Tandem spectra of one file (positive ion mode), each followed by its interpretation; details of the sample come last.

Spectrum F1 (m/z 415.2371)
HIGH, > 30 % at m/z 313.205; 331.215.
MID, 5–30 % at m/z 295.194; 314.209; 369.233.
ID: Precursor loses CH2O2 to 369.233. Ranked ion formulas (unconfirmed): C19H35N4O4S+ (score 0.16, explains 81%). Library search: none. RT = 449 s

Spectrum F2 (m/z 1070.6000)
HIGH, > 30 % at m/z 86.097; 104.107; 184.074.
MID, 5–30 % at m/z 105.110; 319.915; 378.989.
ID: Small ions: 104.107 C5H14NO+, 86.097 C5H12N+. Possible markers: 104.107 (choline). No formula scored well. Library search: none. RT = 381 s

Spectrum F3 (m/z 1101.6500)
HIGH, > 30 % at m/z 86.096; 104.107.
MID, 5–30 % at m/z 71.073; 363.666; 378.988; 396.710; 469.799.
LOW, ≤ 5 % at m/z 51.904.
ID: Small ions: 104.107 C5H14NO+, 86.096 C5H12N+. Possible markers: 104.107 (choline), 86.096 (leucine or isoleucine immonium). No formula scored well. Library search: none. RT = 407 s

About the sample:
Source: Mus musculus
MS platform: Q Exactive
Preparation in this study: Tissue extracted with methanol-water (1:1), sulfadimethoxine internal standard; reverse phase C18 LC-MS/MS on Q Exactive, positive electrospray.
Material: duodenum
Method: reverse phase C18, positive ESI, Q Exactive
Extract: methanol-water (1:1)
Study: ABX 3D Mouse Plates 1-16
